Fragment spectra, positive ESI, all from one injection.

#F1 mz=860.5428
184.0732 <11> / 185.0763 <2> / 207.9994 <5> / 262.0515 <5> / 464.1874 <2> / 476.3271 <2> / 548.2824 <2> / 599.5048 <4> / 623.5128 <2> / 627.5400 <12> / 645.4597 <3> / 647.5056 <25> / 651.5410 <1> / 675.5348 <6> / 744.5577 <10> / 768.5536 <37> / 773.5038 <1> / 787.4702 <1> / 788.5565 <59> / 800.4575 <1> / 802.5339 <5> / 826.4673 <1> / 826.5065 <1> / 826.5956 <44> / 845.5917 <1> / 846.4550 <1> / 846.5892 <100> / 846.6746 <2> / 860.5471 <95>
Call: Composition C46H80NNaO10P+; not identified further. Another ion of the same compound would help confirm this. Eluted at 6.0 min.

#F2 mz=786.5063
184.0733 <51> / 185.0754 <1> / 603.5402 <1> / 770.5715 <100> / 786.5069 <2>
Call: Ion formula probably C45H73NO8P+. This scan alone may not settle the call. Some main peaks are unassigned, so the spectrum may be mixed. Eluted at 6.1 min.

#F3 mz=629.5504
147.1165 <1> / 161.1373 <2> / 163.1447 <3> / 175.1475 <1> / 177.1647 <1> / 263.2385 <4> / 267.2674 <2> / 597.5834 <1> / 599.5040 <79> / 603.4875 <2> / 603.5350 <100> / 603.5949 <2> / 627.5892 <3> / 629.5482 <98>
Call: Ion formula probably C41H73O4+. Eluted at 6.1 min.
Peaks:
  m/z 629.5482 C41H73O4+ (precursor)
  m/z 603.5350 C39H71O4+
  m/z 599.5040 C39H67O4+

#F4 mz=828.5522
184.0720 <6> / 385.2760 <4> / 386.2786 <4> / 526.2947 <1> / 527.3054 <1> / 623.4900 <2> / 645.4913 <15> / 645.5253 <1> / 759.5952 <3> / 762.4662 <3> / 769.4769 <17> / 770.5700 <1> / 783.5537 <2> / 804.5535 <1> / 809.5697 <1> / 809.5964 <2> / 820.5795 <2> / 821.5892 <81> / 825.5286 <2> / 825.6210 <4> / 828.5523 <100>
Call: Ion formula probably C46H80NNaO8P+. The call may need more than this one scan. Eluted at 6.2 min.

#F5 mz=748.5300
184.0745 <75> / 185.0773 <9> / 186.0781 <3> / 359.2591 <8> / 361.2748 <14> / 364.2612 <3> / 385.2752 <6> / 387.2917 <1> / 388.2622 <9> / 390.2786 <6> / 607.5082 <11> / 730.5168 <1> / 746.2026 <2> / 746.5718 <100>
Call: Ion formula probably C43H75NO7P+. Likely class: Glycerophospholipids. Eluted at 6.4 min.
Peaks:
  m/z 607.5082 C41H67O3+
  m/z 385.2752 C25H37O3+
  m/z 361.2748 C23H37O3+
  m/z 359.2591 C23H35O3+
  m/z 184.0745 C12H10NO+

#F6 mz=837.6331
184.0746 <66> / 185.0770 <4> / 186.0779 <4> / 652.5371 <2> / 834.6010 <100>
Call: Ion formula probably C44H90N2O10P+. Eluted at 6.4 min.

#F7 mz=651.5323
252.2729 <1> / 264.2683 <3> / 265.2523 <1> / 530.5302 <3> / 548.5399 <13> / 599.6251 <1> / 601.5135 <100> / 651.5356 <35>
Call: Tentative formulas, best first: C38H71N2O6+ (90% of fragment height). Eluted at 6.5 min.

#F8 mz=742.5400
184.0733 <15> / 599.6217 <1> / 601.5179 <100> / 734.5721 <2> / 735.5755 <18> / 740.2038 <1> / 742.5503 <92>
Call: Ion formula probably C41H77NO8P+. Eluted at 6.5 min.
Peaks:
  m/z 601.5179 C39H69O4+
  m/z 184.0733 C5H15NO4P+

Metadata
Organism or sample type: Rattus norvegicus
Preparation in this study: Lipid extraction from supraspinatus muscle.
Time: 0 days after surgery
Setting: right shoulder
Material: supraspinatus muscle
Health: rotator cuff tear
Study: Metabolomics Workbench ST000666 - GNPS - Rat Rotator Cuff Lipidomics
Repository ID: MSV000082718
